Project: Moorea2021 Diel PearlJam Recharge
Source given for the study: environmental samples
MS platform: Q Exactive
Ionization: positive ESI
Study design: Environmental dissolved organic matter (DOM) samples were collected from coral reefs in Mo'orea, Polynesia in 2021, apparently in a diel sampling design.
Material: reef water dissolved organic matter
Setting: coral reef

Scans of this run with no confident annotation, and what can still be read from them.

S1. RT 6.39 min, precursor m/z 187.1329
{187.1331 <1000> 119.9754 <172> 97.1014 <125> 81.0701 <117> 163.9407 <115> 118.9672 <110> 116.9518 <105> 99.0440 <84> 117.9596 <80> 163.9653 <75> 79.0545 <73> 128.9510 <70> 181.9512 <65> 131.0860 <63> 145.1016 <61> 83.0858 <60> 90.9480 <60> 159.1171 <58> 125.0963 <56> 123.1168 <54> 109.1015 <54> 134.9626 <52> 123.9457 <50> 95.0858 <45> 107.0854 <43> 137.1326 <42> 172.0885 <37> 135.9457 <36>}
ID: The ion is C10H19O3+. This scan alone may not settle the call.

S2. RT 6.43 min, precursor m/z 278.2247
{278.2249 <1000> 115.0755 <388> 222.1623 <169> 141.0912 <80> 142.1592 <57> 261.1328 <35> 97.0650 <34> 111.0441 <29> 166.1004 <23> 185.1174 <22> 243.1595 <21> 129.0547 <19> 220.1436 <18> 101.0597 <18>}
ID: Mass differences fit C4H8 to 222.1623. Small ions: 142.1592 C9H20N+, 97.0650 C6H9O+.

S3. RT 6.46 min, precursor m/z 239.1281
{221.1538 <1000> 203.1432 <497> 159.1170 <423> [C12H15+ (CH4O4 lost)] 161.1326 <376> [C12H17+ (CH2O4 lost)] 239.1272 <346> [C13H19O4+ precursor] 163.0755 <311> [C10H11O2+ (C3H8O2 lost)] 221.1193 <273> 125.0962 <263> [C8H13O+ (C5H6O3 lost)] 137.0963 <257> [C9H13O+ (C4H6O3 lost)] 179.1070 <230> [C11H15O2+ (C2H4O2 lost)] 105.0336 <227> [C7H5O+ (C6H14O3 lost)] 145.1013 <210> [C11H13+ (C2H6O4 lost)] 185.1325 <205> 107.0857 <202> [C8H11+ (C5H8O4 lost)] 123.0804 <197> [C8H11O+ (C5H8O3 lost)] 121.1013 <197> [C9H13+ (C4H6O4 lost)] 119.0858 <196> [C9H11+ (C4H8O4 lost)] 161.0963 <195> [C11H13O+ (C2H6O3 lost)] 133.1013 <189> [C10H13+ (C3H6O4 lost)] 105.0700 <186> [C8H9+ (C5H10O4 lost)] 95.0856 <182> [C7H11+ (C6H8O4 lost)] 175.1117 <179> [C12H15O+ (CH2O2 + H2O lost)] 163.1118 <177> [C11H15O+ (C2H4O3 lost)] 193.1222 <168> [C12H17O2+ (CH2O2 lost)] 85.0286 <167> [C4H5O2+ (C9H14O2 lost)] 111.0806 <157> [C7H11O+ (C6H8O3 lost)] 203.1072 <143> [C13H15O2+ (2 H2O lost)] 93.0700 <139> [C7H9+ (C6H10O4 lost)]}
ID: Ion C13H19O4+, likely [M+H]+ of C13H18O4; structure open.

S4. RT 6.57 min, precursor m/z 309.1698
{309.1686 <1000> [C17H25O5+ precursor] 101.0599 <832> [C5H9O2+] 102.0632 <432> 291.1591 <408> [C17H23O4+ (H2O lost)] 273.1489 <295> [C17H21O3+ (2 H2O lost)] 245.1543 <262> [C16H21O2+ (CH2O2 + H2O lost)] 135.0803 <233> [C9H11O+ (C8H14O4 lost)] 95.0491 <230> [C6H7O+] 119.0859 <205> [C9H11+ (C8H14O5 lost)] 95.0857 <187> [C7H11+] 137.0963 <181> [C9H13O+ (C8H12O4 lost)] 133.1010 <178> [C10H13+ (C7H12O5 lost)] 263.1635 <175> [C16H23O3+ (CH2O2 lost)] 97.0649 <174> [C6H9O+] 145.1012 <173> [C11H13+ (C6H12O5 lost)] 111.0803 <170> [C7H11O+ (C10H14O4 lost)] 171.1169 <162> [C13H15+ (C4H10O5 lost)] 107.0856 <162> [C8H11+] 159.1171 <160> [C12H15+ (C5H10O5 lost)] 291.1230 <158> 121.1013 <156> [C9H13+ (C8H12O5 lost)] 123.0805 <154> [C8H11O+ (C9H14O4 lost)] 93.0699 <152> [C7H9+] 227.1437 <145> [C16H19O+ (CH6O4 lost)] 185.1327 <142> [C14H17+ (C3H8O5 lost)] 85.0648 <140> [C5H9O+] 125.0962 <139> [C8H13O+ (C9H12O4 lost)] 175.1120 <136> [C12H15O+ (C5H10O4 lost)]}
ID: Ion C17H25O5+, likely [M+H]+ of C17H24O5; structure open.

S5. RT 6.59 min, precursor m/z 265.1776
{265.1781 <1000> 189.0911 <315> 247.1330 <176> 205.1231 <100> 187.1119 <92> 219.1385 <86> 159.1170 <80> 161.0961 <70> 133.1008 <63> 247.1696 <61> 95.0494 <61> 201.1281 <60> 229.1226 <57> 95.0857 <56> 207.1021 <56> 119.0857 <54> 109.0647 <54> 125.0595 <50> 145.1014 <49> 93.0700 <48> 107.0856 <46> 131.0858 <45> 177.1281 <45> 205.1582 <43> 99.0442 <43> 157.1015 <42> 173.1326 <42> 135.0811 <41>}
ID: Small ions: 99.0442 C5H7O2+, 95.0857 C7H11+.

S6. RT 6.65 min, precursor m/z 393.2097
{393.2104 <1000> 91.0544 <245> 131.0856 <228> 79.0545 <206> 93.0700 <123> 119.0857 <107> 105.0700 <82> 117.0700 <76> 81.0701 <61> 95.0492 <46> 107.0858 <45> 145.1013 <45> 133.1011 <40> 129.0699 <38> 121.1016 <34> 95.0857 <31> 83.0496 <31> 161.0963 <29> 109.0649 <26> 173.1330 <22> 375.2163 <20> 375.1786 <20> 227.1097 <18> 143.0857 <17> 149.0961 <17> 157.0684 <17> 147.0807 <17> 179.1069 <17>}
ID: Tentative formulas, best first: C22H33O4S+ 0.59; C16H34NaO9+ 0.30. If C22H33O4S+: main product ions: 227.1097 C12H19O2S+, 179.1069 C11H15O2+, 173.1330 C13H17+, 161.0963 C11H13O+, 157.0684 C8H13OS+, 149.0961 C10H13O+, 147.0807 C10H11O+, 145.1013 C11H13+, 143.0857 C11H11+, 133.1011 C10H13+, 131.0856 C10H11+, 129.0699 C10H9+, 121.1016 C9H13+, 119.0857 C9H11+, 117.0700 C9H9+, 109.0649 C7H9O+, 107.0858 C8H11+, 105.0700 C8H9+, 95.0857 C7H11+, 95.0492 C6H7O+, 93.0700 C7H9+, 91.0544 C7H7+, 83.0496 C5H7O+, 81.0701 C6H9+, 79.0545 C6H7+.

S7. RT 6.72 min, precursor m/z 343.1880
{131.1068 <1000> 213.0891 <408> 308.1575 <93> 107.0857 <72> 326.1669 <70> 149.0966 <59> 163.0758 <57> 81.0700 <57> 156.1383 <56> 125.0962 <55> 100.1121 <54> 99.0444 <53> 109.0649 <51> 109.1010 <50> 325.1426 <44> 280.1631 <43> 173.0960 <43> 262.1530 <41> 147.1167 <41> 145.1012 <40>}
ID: Small ions: 156.1383 C9H18NO+, 149.0966 C10H13O+, 131.1068 C7H15O2+, 125.0962 C8H13O+, 109.1010 C8H13+, 109.0649 C7H9O+, 107.0857 C8H11+, 100.1121 C6H14N+, 99.0444 C5H7O2+, 81.0700 C6H9+.

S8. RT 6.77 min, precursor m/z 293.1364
{293.1365 <1000> [C14H22NaO5+ precursor] 275.1607 <193> 275.1278 <167> 247.1329 <115> 123.0803 <115> [C8H11O+ (C6H11NaO4 lost)] 135.0805 <110> [C9H11O+ (C5H11NaO4 lost)] 257.1536 <108> 145.1012 <105> [C11H13+ (C3H9NaO5 lost)] 151.0756 <103> [C9H11O2+ (C5H11NaO3 lost)] 133.1012 <100> [C10H13+ (C4H9NaO5 lost)] 119.0857 <97> [C9H11+ (C5H11NaO5 lost)] 187.1120 <96> [C13H15O+ (CH7NaO4 lost)] 175.1120 <94> [C12H15O+ (C2H7NaO4 lost)] 161.0958 <93> [C11H13O+ (C3H9NaO4 lost)] 229.1225 <91> 173.0966 <90> [C12H13O+ (C2H9NaO4 lost)] 159.1170 <88> [C12H15+ (C2H7NaO5 lost)] 215.1436 <82> 109.0650 <81> [C7H9O+ (C7H13NaO4 lost)] 247.1699 <79> 159.0805 <77> [C11H11O+ (C3H11NaO4 lost)] 93.0702 <75> [C7H9+] 217.1226 <75> [C14H17O2+ (H5NaO3 lost)] 95.0859 <74> [C7H11+ (C7H11NaO5 lost)] 157.1017 <74> [C12H13+ (C2H9NaO5 lost)] 233.1539 <74> 229.1588 <72> 107.0856 <72> [C8H11+ (C6H11NaO5 lost)]}
ID: The ion is C14H22NaO5+. Another ion of the same compound would help confirm this.

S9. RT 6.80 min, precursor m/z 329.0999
{329.1002 <1000> [C13H22KO7+ precursor] 98.9842 <218> [C2H4KO2+] 311.1642 <69> 123.0806 <66> [C8H11O+] 119.0858 <55> [C9H11+] 135.0806 <55> [C9H11O+ (C4H11KO6 lost)] 294.1423 <53> 173.1321 <52> 93.0701 <52> [C7H9+] 159.0804 <50> [C11H11O+ (C2H11KO6 lost)] 312.1519 <47> 145.1012 <45> [C11H13+ (C2H9KO7 lost)] 283.1689 <44> 101.0594 <43> [C5H9O2+] 177.0909 <41> [C11H13O2+ (C2H9KO5 lost)] 276.1699 <40> 266.1477 <39> 121.0650 <39> [C8H9O+] 159.1172 <38> [C12H15+ (CH7KO7 lost)] 125.0964 <38> [C8H13O+] 171.1163 <37> [C13H15+ (H7KO7 lost)] 95.0489 <37> [C6H7O+] 97.0650 <37> [C6H9O+] 81.0701 <37> [C6H9+] 107.0862 <36> [C8H11+] 175.1123 <35> [C12H15O+ (CH7KO6 lost)] 205.1229 <35> 153.0911 <35> [C9H13O2+ (C4H9KO5 lost)]}
ID: Ion C13H22KO7+, likely [M+K]+ of C13H22O7; structure open. Another ion of the same compound would help confirm this.

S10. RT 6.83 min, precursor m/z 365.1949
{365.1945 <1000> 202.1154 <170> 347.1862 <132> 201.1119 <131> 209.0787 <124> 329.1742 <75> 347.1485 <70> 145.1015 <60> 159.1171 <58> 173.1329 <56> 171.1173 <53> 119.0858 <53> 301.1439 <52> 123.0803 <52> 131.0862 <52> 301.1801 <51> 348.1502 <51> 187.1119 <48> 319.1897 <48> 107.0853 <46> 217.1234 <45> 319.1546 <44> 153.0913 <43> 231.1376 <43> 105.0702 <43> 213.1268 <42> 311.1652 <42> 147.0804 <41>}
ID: Mass differences fit 2 H2O to 329.1742, CH2O2 to 319.1897, CH2O2 + H2O to 301.1801. Small ions: 173.1329 C13H17+, 171.1173 C13H15+, 159.1171 C12H15+, 153.0913 C9H13O2+, 145.1015 C11H13+, 131.0862 C10H11+, 123.0803 C8H11O+, 119.0858 C9H11+, 107.0853 C8H11+, 105.0702 C8H9+.

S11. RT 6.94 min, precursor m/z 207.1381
{207.1381 <1000> [C13H19O2+ precursor] 151.0326 <820> 189.1274 <612> [C13H17O+ (H2O lost)] 149.0960 <608> [C10H13O+ (C3H6O lost)] 147.1171 <389> [C11H15+ (C2H4O2 lost)] 107.0855 <314> [C8H11+ (C5H8O2 lost)] 119.0855 <292> [C9H11+ (C4H8O2 lost)] 189.0915 <282> 105.0698 <281> [C8H9+ (C5H10O2 lost)] 165.1274 <279> [C11H17O+ (C2H2O lost)] 123.0805 <251> [C8H11O+ (C5H8O lost)] 121.1013 <234> [C9H13+ (C4H6O2 lost)] 161.1332 <229> [C12H17+ (CH2O2 lost)] 161.0963 <220> [C11H13O+ (C2H6O lost)] 147.0803 <214> [C10H11O+ (C3H8O lost)] 133.1011 <211> [C10H13+ (C3H6O2 lost)] 165.0911 <196> [C10H13O2+ (C3H6 lost)] 109.0649 <186> [C7H9O+ (C6H10O lost)] 171.1170 <140> [C13H15+ (2 H2O lost)] 151.0751 <124> [C9H11O2+ (C4H8 lost)] 95.0856 <124> [C7H11+ (C6H8O2 lost)] 95.0492 <120> [C6H7O+ (C7H12O lost)] 145.1016 <114> [C11H13+ (C2H6O2 lost)] 91.0543 <102> [C7H7+ (C6H12O2 lost)] 99.0441 <101> [C5H7O2+ (C8H12 lost)] 131.0858 <100> [C10H11+ (C3H8O2 lost)] 81.0699 <98> [C6H9+ (C7H10O2 lost)] 93.0697 <92> [C7H9+ (C6H10O2 lost)]}
ID: The ion is C13H19O2+.

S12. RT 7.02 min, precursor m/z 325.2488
{273.1850 <1000> 290.2118 <725> [C18H28NO2+ (H2O + NH3 lost)] 255.1748 <579> 308.1576 <514> 272.2011 <456> [C18H26NO+ (2 H2O + NH3 lost)] 262.1522 <391> 325.2528 <354> 133.1010 <334> [C10H13+ (C8H20N2O3 lost)] 175.1123 <318> [C12H15O+ (C6H18N2O2 lost)] 145.1010 <288> [C11H13+ (C7H20N2O3 lost)] 121.1011 <286> [C9H13+] 147.1170 <269> [C11H15+ (C7H18N2O3 lost)] 135.1167 <262> [C10H15+ (C8H18N2O3 lost)] 159.1168 <231> [C12H15+ (C6H18N2O3 lost)] 81.0701 <228> [C6H9+] 161.0959 <228> [C11H13O+ (C7H20N2O2 lost)] 119.0858 <225> [C9H11+] 291.1962 <219> 95.0857 <218> [C7H11+] 131.0856 <210> [C10H11+ (C8H22N2O3 lost)] 227.1801 <203> [C17H23+ (CH10N2O3 lost)] 105.0697 <196> [C8H9+] 237.1637 <196> 171.1170 <191> [C13H15+ (C5H18N2O3 lost)] 109.1013 <189> [C8H13+] 93.0698 <183> [C7H9+] 107.0856 <178> [C8H11+] 189.1272 <170>}
ID: Best ion formula, uncertain: C18H33N2O3+. Another ion of the same compound would help confirm this.

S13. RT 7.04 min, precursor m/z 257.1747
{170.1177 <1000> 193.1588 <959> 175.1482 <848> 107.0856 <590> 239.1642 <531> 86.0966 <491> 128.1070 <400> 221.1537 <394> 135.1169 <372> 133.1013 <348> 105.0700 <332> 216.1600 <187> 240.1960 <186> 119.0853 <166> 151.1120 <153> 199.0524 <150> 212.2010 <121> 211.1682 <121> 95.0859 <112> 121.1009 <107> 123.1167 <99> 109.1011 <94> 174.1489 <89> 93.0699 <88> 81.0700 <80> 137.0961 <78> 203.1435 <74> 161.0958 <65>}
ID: Mass differences fit H2O to 239.1642, 2 H2O to 221.1537, CH2O2 to 211.1682, CH2O2 + H2O to 193.1588. Small ions: 151.1120 C10H15O+, 137.0961 C9H13O+, 135.1169 C10H15+, 123.1167 C9H15+, 121.1009 C9H13+, 109.1011 C8H13+, 107.0856 C8H11+, 95.0859 C7H11+, 93.0699 C7H9+, 86.0966 C5H12N+, 81.0700 C6H9+. Possible markers: 86.0966 (leucine or isoleucine immonium).

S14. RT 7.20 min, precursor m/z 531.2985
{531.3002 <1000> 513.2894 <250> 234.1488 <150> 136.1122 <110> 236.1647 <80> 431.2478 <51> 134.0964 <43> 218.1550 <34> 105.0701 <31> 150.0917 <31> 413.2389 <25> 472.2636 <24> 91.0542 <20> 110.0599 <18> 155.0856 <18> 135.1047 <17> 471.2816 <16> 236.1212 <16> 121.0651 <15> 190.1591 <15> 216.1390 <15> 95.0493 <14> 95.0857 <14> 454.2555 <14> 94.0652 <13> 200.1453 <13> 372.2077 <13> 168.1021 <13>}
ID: Small ions: 168.1021 C9H14NO2+, 155.0856 C12H11+, 150.0917 C9H12NO+, 136.1122 C9H14N+, 134.0964 C9H12N+, 121.0651 C8H9O+, 110.0599 C6H8NO+, 105.0701 C8H9+, 95.0857 C7H11+, 95.0493 C6H7O+, 94.0652 C6H8N+, 91.0542 C7H7+.

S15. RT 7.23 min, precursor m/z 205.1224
{187.0753 <1000> 109.0649 <684> [C7H9O+ (C6H8O lost)] 205.1225 <296> [C13H17O2+ precursor] 131.0858 <224> [C10H11+ (C3H6O2 lost)] 187.1116 <204> [C13H15O+ (H2O lost)] 145.1014 <173> [C11H13+ (C2H4O2 lost)] 163.1121 <149> [C11H15O+ (C2H2O lost)] 191.0708 <137> 159.1171 <134> [C12H15+ (CH2O2 lost)] 91.0543 <94> [C7H7+ (C6H10O2 lost)] 105.0699 <93> [C8H9+ (C5H8O2 lost)] 159.0803 <89> [C11H11O+ (C2H6O lost)] 95.0490 <89> [C6H7O+ (C7H10O lost)] 119.0854 <79> [C9H11+ (C4H6O2 lost)] 147.0802 <72> [C10H11O+ (C3H6O lost)] 81.0701 <69> [C6H9+ (C7H8O2 lost)] 177.0908 <61> [C11H13O2+ (C2H4 lost)] 135.1170 <58> [C10H15+ (C3H2O2 lost)] 149.0962 <57> [C10H13O+ (C3H4O lost)] 107.0857 <53> [C8H11+ (C5H6O2 lost)] 173.0598 <53> 147.1172 <52> [C11H15+ (C2H2O2 lost)] 121.1011 <51> [C9H13+ (C4H4O2 lost)] 177.1268 <51> [C12H17O+ (CO lost)] 128.9506 <47> 109.0282 <45> [C6H5O2+ (C7H12 lost)] 87.0443 <45> [C4H7O2+ (C9H10 lost)] 93.0698 <42> [C7H9+ (C6H8O2 lost)]}
ID: The ion is C13H17O2+.
